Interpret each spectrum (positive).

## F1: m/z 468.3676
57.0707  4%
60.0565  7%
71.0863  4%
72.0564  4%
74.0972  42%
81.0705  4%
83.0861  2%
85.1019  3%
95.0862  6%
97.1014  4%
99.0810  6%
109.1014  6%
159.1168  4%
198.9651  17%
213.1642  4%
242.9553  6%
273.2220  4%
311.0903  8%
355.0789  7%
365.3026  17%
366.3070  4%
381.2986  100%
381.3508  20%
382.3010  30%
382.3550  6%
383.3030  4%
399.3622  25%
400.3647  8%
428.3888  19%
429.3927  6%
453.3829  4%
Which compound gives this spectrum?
Low-mass fragments fit 109.1014 C8H13+, 99.0810 C6H11O+, 95.0862 C7H11+, 74.0972 C4H12N+. RT = 16.4 min

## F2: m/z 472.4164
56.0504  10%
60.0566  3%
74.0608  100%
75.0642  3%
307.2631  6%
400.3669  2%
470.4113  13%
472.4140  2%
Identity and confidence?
Ranked ion formulas (unconfirmed): C31H54NO2+, score 0.75. Top candidate: [M+H]+ of C31H53NO2. Under C31H54NO2+: assigned ions: 307.2631 C20H35O2+, 74.0608 C3H8NO+, 56.0504 C3H6N+. RT = 16.4 min

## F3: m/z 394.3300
57.0708  19% (C4H9+)
58.0742  4%
67.0550  3%
69.0707  4% (C5H9+)
71.0863  24% (C5H11+)
72.0896  5%
81.0706  4% (C6H9+)
83.0863  5% (C6H11+)
85.1019  7% (C6H13+)
89.0604  20%
90.0556  99% (C3H8NO2+)
91.0590  4%
95.0861  5% (C7H11+)
97.1018  2%
109.1017  5% (C8H13+)
123.1172  2%
132.1021  30% (C6H14NO2+)
133.0861  7%
149.0235  100%
150.0268  57%
151.0283  8%
167.0346  4%
168.0372  2%
Which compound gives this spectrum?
Composition C24H44NO3+; not identified further. Estimated probability 0.94. RT = 16.4 min

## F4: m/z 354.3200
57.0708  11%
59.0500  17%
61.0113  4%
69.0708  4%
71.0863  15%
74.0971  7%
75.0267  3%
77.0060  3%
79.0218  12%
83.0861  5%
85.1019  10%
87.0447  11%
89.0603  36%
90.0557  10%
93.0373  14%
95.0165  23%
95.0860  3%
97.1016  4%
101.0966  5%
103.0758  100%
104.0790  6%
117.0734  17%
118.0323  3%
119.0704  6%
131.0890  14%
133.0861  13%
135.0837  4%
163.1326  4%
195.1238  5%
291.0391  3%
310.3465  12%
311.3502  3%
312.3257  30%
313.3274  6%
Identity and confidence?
Low-mass fragments fit 133.0861 C6H13O3+, 119.0704 C5H11O3+, 103.0758 C5H11O2+, 101.0966 C6H13O+, 90.0557 C3H8NO2+, 89.0603 C4H9O2+, 87.0447 C4H7O2+, 85.1019 C6H13+, 74.0971 C4H12N+, 71.0863 C5H11+, 59.0500 C3H7O+. RT = 16.5 min

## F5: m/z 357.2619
57.0708  5% (C4H9+)
59.0500  1% (C3H7O+)
67.0550  1% (C5H7+)
69.0706  2% (C5H9+)
71.0863  4% (C5H11+)
74.0972  4%
81.0707  3% (C6H9+)
83.0863  2% (C6H11+)
85.1018  3% (C6H13+)
90.0555  5%
93.0371  1%
95.0164  2%
95.0860  4% (C7H11+)
97.1018  1% (C7H13+)
103.0758  3% (C5H11O2+)
104.0790  2%
109.1015  2% (C8H13+)
123.1170  1% (C9H15+)
357.2611  100% (C18H38NaO5+ precursor)
Best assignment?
Ion C18H38NaO5+, likely [M+Na]+ of C18H38O5; structure open. Another ion of the same compound would help confirm this. Estimated probability 0.87. RT = 16.5 min

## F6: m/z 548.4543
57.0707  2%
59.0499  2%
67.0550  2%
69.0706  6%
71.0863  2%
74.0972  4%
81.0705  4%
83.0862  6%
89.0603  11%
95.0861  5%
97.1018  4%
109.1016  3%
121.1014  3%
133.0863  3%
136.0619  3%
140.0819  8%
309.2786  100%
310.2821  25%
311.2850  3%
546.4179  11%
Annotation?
Ion C30H62NO7+, likely [M+NH4]+ of C30H58O7; structure open. Some main peaks are unassigned, so the spectrum may be mixed. RT = 16.5 min

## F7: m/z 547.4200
81.0703  2%
89.0603  5%
95.0860  3%
109.1012  2%
133.0857  2%
136.0616  2%
140.0819  13%
309.2787  100% (C20H37O2+)
310.2821  21%
547.4200  14% (C30H59O8+ precursor)
What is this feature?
[M+H]+ of C30H58O8; a weak lead is CCCCCCCCC=CCCCCCCCC(=O)OCCOCCOCCOCCOCCOCCO or something close to it. Class: Fatty Acyls. Estimated probability 0.53. RT = 16.6 min.
Possible structures for C30H58O8 [M+H]+ (probability): CCCCCCCCC=CCCCCCCCC(=O)OCCOCCOCCOCCOCCOCCO (0.53) | something else (0.47)

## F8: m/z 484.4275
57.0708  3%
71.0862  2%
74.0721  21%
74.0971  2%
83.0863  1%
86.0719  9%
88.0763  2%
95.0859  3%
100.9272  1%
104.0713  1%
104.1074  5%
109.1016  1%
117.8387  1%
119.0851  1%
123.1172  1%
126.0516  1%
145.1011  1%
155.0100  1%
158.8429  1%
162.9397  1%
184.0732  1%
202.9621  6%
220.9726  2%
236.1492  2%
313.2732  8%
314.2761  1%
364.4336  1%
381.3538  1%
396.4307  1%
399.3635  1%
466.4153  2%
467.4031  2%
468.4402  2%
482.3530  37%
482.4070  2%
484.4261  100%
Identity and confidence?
Low-mass fragments fit 104.1074 C5H14NO+, 95.0859 C7H11+, 88.0763 C4H10NO+, 74.0971 C4H12N+, 74.0721 C2H8N3+, 57.0708 C4H9+. RT = 16.6 min

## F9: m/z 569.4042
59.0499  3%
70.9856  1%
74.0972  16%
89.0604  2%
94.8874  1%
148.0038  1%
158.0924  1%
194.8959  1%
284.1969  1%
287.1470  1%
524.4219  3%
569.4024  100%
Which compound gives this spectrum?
Composition C30H58NaO8+; not identified further. Another ion of the same compound would help confirm this. RT = 16.6 min

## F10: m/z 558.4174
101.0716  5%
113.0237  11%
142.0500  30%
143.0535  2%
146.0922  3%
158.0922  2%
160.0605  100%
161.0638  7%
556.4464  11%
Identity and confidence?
Low-mass fragments fit 142.0500 C6H8NO3+, 113.0237 C5H5O3+, 101.0716 C4H9N2O+. RT = 16.6 min

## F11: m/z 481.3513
57.0707  1% (C4H9+)
74.0721  2%
74.0971  1%
86.0719  1%
98.9848  1%
104.1074  3%
184.0729  1% (C9H12O4+•)
199.0946  1% (C8H16NaO4+)
481.3500  100% (C26H50NaO6+ precursor)
Which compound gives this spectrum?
Ion C26H50NaO6+, likely [M+Na]+ of C26H50O6; structure open. Another ion of the same compound would help confirm this. Estimated probability 0.91. RT = 16.7 min

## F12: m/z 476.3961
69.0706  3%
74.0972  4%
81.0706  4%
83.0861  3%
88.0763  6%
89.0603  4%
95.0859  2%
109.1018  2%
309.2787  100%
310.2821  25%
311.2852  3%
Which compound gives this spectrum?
Composition C26H54NO6+; not identified further. Some main peaks are unassigned, so the spectrum may be mixed. RT = 16.7 min

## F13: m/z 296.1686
55.0552  2%
57.0708  13% (C4H9+)
67.0550  3%
69.0706  6% (C5H9+)
71.0863  3%
72.0452  13% (C3H6NO+)
74.0972  3%
81.0705  5% (C6H9+)
83.0862  5% (C6H11+)
95.0862  6% (C7H11+)
97.1017  5% (C7H13+)
100.0762  100% (C5H10NO+)
101.0795  5%
107.0860  2%
109.1015  4% (C8H13+)
116.0531  3%
123.1172  2%
133.1015  2%
135.0807  2%
135.1172  2%
139.0213  4% (C7H7OS+)
161.1328  2%
195.0843  4%
231.2105  2%
240.1053  59% (C12H18NO2S+ (loss of C4H8))
241.1083  9%
242.0993  3%
256.2641  3%
296.1692  6% (C16H26NO2S+ precursor)
What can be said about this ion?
[M+H]+ of C16H25NO2S; best candidate, uncertain: Tertatolol, CC(C)(C)NCC(O)COc1cccc2c1SCCC2. Estimated probability 0.58. RT = 16.7 min.
Possible structures for C16H25NO2S [M+H]+ (probability): Tertatolol, CC(C)(C)NCC(O)COc1cccc2c1SCCC2 (0.58) | something else (0.42)

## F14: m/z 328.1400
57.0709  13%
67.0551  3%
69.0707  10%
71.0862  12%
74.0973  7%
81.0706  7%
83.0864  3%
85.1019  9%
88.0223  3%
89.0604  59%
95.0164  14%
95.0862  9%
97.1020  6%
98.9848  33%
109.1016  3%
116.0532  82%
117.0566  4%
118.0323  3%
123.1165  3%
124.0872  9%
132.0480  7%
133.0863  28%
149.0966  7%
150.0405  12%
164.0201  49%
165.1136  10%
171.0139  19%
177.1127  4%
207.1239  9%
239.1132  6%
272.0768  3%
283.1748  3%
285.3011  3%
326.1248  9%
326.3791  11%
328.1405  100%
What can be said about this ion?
Low-mass fragments fit 149.0966 C10H13O+, 133.0863 C6H13O3+, 124.0872 C6H10N3+, 97.1020 C7H13+, 95.0862 C7H11+, 89.0604 C4H9O2+, 85.1019 C6H13+, 81.0706 C6H9+, 74.0973 C4H12N+, 71.0862 C5H11+, 69.0707 C5H9+. RT = 16.8 min

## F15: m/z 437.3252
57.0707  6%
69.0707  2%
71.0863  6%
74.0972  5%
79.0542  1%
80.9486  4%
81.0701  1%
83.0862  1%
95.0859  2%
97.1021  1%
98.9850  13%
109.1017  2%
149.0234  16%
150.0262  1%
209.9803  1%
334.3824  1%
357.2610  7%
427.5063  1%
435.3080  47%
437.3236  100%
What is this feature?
Low-mass fragments fit 109.1017 C8H13+, 74.0972 C4H12N+, 71.0863 C5H11+, 57.0707 C4H9+. RT = 16.8 min

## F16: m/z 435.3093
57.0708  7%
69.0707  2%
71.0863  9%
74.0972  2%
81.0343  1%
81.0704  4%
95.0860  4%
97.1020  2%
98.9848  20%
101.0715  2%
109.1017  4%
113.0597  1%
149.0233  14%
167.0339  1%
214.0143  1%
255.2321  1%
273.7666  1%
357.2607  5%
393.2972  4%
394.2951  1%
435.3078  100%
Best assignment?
Low-mass fragments fit 109.1017 C8H13+, 101.0715 C4H9N2O+, 97.1020 C7H13+, 95.0860 C7H11+, 81.0704 C6H9+, 81.0343 C5H5O+, 74.0972 C4H12N+, 71.0863 C5H11+, 69.0707 C5H9+. Ranked ion formulas (unconfirmed): C24H44NaO5+, score 0.37. RT = 16.9 min

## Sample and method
Source: Theonella swinhoei
Mass spectrometer: Q Exactive
Study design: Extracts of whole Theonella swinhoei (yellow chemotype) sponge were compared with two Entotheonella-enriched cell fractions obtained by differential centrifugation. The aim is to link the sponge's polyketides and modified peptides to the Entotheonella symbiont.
Material: whole sponge
Strain: yellow chemotype
Dataset: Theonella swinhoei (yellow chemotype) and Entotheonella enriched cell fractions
